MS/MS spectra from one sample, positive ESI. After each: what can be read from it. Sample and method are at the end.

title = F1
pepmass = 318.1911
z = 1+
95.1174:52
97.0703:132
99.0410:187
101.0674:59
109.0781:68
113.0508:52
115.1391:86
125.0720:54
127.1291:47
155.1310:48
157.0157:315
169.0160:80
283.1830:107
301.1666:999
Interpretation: The ion is C15H28NO6+. A better scan would help confirm this. It comes off at 4.7 min.

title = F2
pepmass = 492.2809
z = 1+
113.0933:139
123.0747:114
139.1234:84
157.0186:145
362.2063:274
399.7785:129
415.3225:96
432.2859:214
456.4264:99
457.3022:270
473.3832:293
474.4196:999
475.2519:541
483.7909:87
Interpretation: The ion is C23H42NO10+. A better scan would help confirm this. Much of the strong signal is not assigned to this ion. It comes off at 5.1 min.

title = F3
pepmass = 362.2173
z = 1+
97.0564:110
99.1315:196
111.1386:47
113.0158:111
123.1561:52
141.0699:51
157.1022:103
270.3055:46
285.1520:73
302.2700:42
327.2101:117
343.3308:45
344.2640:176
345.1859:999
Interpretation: The ion is C17H32NO7+. A better scan would help confirm this. It comes off at 4.9 min.

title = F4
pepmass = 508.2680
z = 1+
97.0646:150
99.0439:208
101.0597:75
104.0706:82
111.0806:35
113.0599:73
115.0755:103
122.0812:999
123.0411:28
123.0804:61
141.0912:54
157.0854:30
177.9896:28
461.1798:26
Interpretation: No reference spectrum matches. Ranked ion formulas (unconfirmed): C30H38NO6+ 0.54. Under C30H38NO6+: fragments: 141.0912 C8H13O2+, 123.0804 C8H11O+, 122.0812 C4H12NO3+, 115.0755 C6H11O2+, 113.0599 C6H9O2+, 104.0706 C4H10NO2+, 101.0597 C5H9O2+, 99.0439 C5H7O2+, 97.0646 C6H9O+. It comes off at 4.7 min.

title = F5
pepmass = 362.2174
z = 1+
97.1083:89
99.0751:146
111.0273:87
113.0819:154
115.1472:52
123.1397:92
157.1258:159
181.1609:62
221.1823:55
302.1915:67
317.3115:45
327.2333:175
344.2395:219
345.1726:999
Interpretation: The ion is C17H32NO7+. A better scan would help confirm this. Much of the strong signal is not assigned to this ion. It comes off at 4.8 min.

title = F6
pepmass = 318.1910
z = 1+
95.0854:53 "C7H11+"
97.0646:439 "C6H9O+"
99.0439:999 "C5H7O2+"
101.0595:149 "C5H9O2+"
109.0647:58 "C7H9O+"
113.0600:95 "C6H9O2+"
115.0753:341 "C6H11O2+"
123.0806:66 "C8H11O+ (C7H17NO5 lost)"
125.0600:57 "C7H9O2+ (C8H19NO4 lost)"
127.0755:51 "C7H11O2+ (C8H17NO4 lost)"
137.0958:48 "C9H13O+ (C6H15NO5 lost)"
141.0911:78 "C8H13O2+ (C7H15NO4 lost)"
157.0860:380 "C8H13O3+ (C7H15NO3 lost)"
169.0868:54 "C9H13O3+ (C6H15NO3 lost)"
Interpretation: Ion C15H28NO6+, likely [M+NH4]+ of C15H24O6; structure open. It comes off at 4.8 min.
Possible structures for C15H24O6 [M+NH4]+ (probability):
- 11% CC=COC1C(C2COC(C)(C)O2)OC2OC(C)(C)OC21
- 89% none of these

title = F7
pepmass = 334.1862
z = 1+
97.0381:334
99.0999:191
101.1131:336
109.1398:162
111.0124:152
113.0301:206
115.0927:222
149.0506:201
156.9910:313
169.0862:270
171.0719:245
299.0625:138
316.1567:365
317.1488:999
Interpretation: The ion is C15H28NO7+. A better scan would help confirm this. Much of the strong signal is not assigned to this ion. It comes off at 4.6 min.

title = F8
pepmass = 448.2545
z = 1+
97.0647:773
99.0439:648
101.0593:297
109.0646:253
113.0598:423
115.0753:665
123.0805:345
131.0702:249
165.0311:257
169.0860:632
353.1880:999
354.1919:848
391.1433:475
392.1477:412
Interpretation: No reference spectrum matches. Formula: undetermined. By mass alone: 131.0702 C6H11O3+, 123.0805 C8H11O+, 115.0753 C6H11O2+, 113.0598 C6H9O2+, 97.0647 C6H9O+. It comes off at 4.9 min.

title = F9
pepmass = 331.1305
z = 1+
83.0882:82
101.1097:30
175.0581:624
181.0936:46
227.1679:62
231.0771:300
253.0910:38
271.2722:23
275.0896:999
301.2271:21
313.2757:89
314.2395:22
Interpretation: Ion formula probably C18H15N6O+. Possibly formed in the source. Much of the strong signal is not assigned to this ion. It comes off at 4.6 min.

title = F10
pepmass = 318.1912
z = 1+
95.0854:55 "C7H11+"
97.0646:399 "C6H9O+"
99.0439:999 "C5H7O2+"
101.0596:136 "C5H9O2+"
109.0647:54 "C7H9O+"
111.0440:61 "C6H7O2+"
113.0598:100 "C6H9O2+"
115.0753:330 "C6H11O2+"
123.0805:76 "C8H11O+ (C7H17NO5 lost)"
137.0965:51 "C9H13O+ (C6H15NO5 lost)"
141.0910:84 "C8H13O2+ (C7H15NO4 lost)"
157.0860:384 "C8H13O3+ (C7H15NO3 lost)"
169.0862:68 "C9H13O3+ (C6H15NO3 lost)"
299.2010:136
Interpretation: Ion C15H28NO6+, likely [M+NH4]+ of C15H24O6; structure open. It comes off at 5.0 min.
Possible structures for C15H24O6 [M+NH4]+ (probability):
- 11% CC=COC1C(C2COC(C)(C)O2)OC2OC(C)(C)OC21
- 89% none of these

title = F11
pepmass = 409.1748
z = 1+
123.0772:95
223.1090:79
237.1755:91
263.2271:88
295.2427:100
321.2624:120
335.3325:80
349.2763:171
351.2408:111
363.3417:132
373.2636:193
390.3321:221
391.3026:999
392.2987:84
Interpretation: Ion formula probably C23H25N2O5+. A better scan would help confirm this. Much of the strong signal is not assigned to this ion. It comes off at 4.8 min.

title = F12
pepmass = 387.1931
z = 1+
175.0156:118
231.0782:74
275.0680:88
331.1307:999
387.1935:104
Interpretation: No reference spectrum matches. Ranked ion formulas (unconfirmed): C19H32O6P+ 0.47. Precursor loses C4H8 to 331.1307. It comes off at 4.7 min.

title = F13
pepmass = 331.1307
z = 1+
98.9841:27 "H4O4P+"
101.0597:62 "C5H9O2+"
145.1045:19
175.0158:665 "C6H8O4P+ (C9H16O2 lost)"
181.0261:17
186.0585:25
227.0473:57 "C10H12O4P+ (C5H12O2 lost)"
231.0783:192 "C10H16O4P+ (C5H8O2 lost)"
275.0683:188 "C11H16O6P+ (C4H8 lost)"
331.1313:999 "C15H24O6P+ precursor"
Interpretation: Ion formula probably C15H24O6P+. It comes off at 4.8 min.
Possible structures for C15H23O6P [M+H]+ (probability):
- 15% CCCCOP(=O)(OCC1(CO)COC1)Oc1ccccc1 (in silico)
- 85% none of these

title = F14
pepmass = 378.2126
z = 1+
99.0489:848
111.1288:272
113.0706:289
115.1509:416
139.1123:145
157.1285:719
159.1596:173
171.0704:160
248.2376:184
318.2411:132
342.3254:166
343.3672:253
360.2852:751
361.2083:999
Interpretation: Ion formula probably C17H32NO8+. A better scan would help confirm this. Much of the strong signal is not assigned to this ion. It comes off at 4.6 min.

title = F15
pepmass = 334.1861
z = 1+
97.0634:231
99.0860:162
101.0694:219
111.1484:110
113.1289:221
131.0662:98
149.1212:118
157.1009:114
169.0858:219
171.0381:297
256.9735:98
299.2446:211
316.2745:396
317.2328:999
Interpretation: The ion is C15H28NO7+. A better scan would help confirm this. Much of the strong signal is not assigned to this ion. It comes off at 5.2 min.

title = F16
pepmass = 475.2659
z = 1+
95.0856:148 "C7H11+"
97.0646:999 "C6H9O+"
99.0438:999 "C5H7O2+"
101.0596:364 "C5H9O2+"
111.0804:343 "C7H11O+"
113.0596:834 "C6H9O2+"
115.0754:466 "C6H11O2+"
123.0805:447 "C8H11O+"
125.0590:169 "C7H9O2+"
131.0705:303 "C6H11O3+"
133.0860:806
157.0861:287 "C8H13O3+"
169.0857:192 "C9H13O3+"
177.1106:162
Interpretation: Ion formula probably C25H40NaO7+. A better scan would help confirm this. It comes off at 4.9 min.

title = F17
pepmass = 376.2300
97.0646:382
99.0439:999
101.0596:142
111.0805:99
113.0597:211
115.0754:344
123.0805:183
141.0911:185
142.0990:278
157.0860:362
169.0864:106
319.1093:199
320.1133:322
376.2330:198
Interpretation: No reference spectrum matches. Ranked ion formulas (unconfirmed): C16H35NNaO7+ 0.73. Top candidate: [M+Na]+ of C16H35NO7. Under C16H35NNaO7+: fragment formulas: 169.0864 C9H13O3+, 157.0860 C8H13O3+, 141.0911 C8H13O2+, 123.0805 C8H11O+, 115.0754 C6H11O2+, 113.0597 C6H9O2+, 111.0805 C7H11O+, 101.0596 C5H9O2+, 99.0439 C5H7O2+, 97.0646 C6H9O+. It comes off at 5.0 min.

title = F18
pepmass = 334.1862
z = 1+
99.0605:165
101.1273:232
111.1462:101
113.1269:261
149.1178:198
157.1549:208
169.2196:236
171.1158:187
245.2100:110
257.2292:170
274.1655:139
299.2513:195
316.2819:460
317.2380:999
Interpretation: The ion is C15H28NO7+. A better scan would help confirm this. Much of the strong signal is not assigned to this ion. It comes off at 5.0 min.

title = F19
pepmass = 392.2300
97.0646:710 "C6H9O+"
99.0439:999 "C5H7O2+"
101.0599:444 "C5H9O2+"
109.0646:227 "C7H9O+"
111.0810:231 "C7H11O+"
113.0596:602 "C6H9O2+"
115.0753:468 "C6H11O2+"
123.0803:346 "C8H11O+"
131.0705:239 "C6H11O3+"
141.0915:261 "C8H13O2+"
149.0233:277 "C8H5O3+"
157.0854:279 "C8H13O3+"
169.0857:220 "C9H13O3+"
333.2018:479
Interpretation: Ion formula probably C18H34NO8+. It comes off at 5.1 min.

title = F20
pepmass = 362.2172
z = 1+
95.0852:183 "C7H11+"
97.0646:643 "C6H9O+"
99.0440:999 "C5H7O2+"
101.0596:532 "C5H9O2+"
109.0644:139 "C7H9O+"
111.0802:215 "C7H11O+"
113.0596:602 "C6H9O2+"
115.0752:293 "C6H11O2+"
119.0858:147 "C9H11+"
121.1016:203 "C9H13+"
123.0805:347 "C8H11O+"
131.0707:184 "C6H11O3+"
141.0912:207 "C8H13O2+"
157.0853:158 "C8H13O3+"
Interpretation: Ion C17H32NO7+, likely [M+NH4]+ of C17H28O7; structure open. It comes off at 5.1 min.

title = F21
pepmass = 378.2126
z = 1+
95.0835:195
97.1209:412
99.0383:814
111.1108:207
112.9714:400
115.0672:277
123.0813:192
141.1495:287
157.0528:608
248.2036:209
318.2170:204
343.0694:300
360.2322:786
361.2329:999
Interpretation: Ion formula probably C17H32NO8+. A better scan would help confirm this. Much of the strong signal is not assigned to this ion. It comes off at 4.7 min.

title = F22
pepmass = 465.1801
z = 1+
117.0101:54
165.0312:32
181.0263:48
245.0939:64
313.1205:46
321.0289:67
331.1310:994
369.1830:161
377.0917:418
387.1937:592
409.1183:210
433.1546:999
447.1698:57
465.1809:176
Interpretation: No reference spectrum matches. Ranked ion formulas (unconfirmed): C20H35O8P2+ 0.58. Top candidate: [M+H]+ of C20H34O8P2. Under C20H35O8P2+: peaks explained: 447.1698 C20H33O7P2+, 433.1546 C19H31O7P2+, 409.1183 C16H27O8P2+, 377.0917 C15H23O7P2+, 369.1830 C19H30O5P+, 321.0289 C11H15O7P2+, 313.1205 C15H22O5P+, 245.0939 C11H18O4P+, 181.0263 C5H10O5P+. Precursor loses CH4O to 433.1546, C4H8 to 409.1183. It comes off at 4.5 min.

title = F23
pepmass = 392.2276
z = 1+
97.0646:743 "C6H9O+"
99.0438:999 "C5H7O2+"
101.0590:400 "C5H9O2+"
109.1012:188 "C8H13+"
111.0808:224 "C7H11O+"
113.0595:637 "C6H9O2+"
115.0754:479 "C6H11O2+"
123.0803:389 "C8H11O+"
127.0759:204 "C7H11O2+"
131.0703:255 "C6H11O3+"
137.0966:211 "C9H13O+"
149.0230:248 "C8H5O3+"
157.0849:189
374.2399:190
Interpretation: Ion formula probably C18H34NO8+. It comes off at 4.9 min.

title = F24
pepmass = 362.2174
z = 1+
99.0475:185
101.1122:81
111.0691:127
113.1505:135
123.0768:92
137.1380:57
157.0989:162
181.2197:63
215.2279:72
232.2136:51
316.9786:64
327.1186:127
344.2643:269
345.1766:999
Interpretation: The ion is C17H32NO7+. A better scan would help confirm this. It comes off at 4.6 min.

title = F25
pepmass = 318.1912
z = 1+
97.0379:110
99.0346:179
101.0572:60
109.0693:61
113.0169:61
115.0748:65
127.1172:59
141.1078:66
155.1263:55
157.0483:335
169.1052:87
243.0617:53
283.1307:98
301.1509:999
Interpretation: The ion is C15H28NO6+. A better scan would help confirm this. It comes off at 5.0 min.

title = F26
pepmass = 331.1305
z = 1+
101.0596:58 "C5H9O2+"
175.0156:629 "C6H8O4P+ (C9H16O2 lost)"
181.0261:16
227.0471:58 "C10H12O4P+ (C5H12O2 lost)"
231.0781:207 "C10H16O4P+ (C5H8O2 lost)"
275.0680:188 "C11H16O6P+ (C4H8 lost)"
331.1307:999 "C15H24O6P+ precursor"
Interpretation: Ion formula probably C15H24O6P+. It comes off at 4.6 min.
Possible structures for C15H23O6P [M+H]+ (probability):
- 15% CCCCOP(=O)(OCC1(CO)COC1)Oc1ccccc1 (in silico)
- 85% none of these

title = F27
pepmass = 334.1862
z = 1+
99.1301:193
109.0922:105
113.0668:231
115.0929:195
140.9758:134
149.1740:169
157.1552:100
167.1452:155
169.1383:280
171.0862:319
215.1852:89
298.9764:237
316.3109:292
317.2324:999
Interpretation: The ion is C15H28NO7+. A better scan would help confirm this. Much of the strong signal is not assigned to this ion. It comes off at 4.8 min.

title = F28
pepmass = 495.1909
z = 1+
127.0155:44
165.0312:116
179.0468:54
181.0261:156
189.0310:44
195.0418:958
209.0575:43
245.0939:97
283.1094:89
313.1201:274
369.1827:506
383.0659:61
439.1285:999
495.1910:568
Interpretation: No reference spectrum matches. Ranked ion formulas (unconfirmed): C21H37O9P2+ 0.76. Top candidate: [M+H]+ of C21H36O9P2. Under C21H37O9P2+: peaks explained: 439.1285 C17H29O9P2+, 383.0659 C13H21O9P2+, 369.1827 C19H30O5P+, 313.1201 C15H22O5P+, 283.1094 C14H20O4P+, 245.0939 C11H18O4P+, 209.0575 C7H14O5P+, 195.0418 C6H12O5P+, 189.0310 C7H10O4P+, 181.0261 C5H10O5P+, 179.0468 C6H12O4P+, 165.0312 C5H10O4P+, 127.0155 C2H8O4P+. Precursor loses C4H8 to 439.1285. It comes off at 4.6 min.

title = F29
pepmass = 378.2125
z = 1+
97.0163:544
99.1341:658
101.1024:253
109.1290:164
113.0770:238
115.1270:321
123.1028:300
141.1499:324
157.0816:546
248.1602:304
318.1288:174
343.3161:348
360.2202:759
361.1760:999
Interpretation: Ion formula probably C17H32NO8+. A better scan would help confirm this. Much of the strong signal is not assigned to this ion. It comes off at 5.1 min.

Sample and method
Species: Homo sapiens
MS platform: LTQ Velos ETD
Study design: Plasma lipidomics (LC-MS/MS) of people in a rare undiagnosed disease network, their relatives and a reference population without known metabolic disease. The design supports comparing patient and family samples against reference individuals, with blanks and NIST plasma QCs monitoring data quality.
Material: blood plasma
Clinical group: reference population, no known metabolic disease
Method: LC-MS/MS lipidomics positive mode
Project: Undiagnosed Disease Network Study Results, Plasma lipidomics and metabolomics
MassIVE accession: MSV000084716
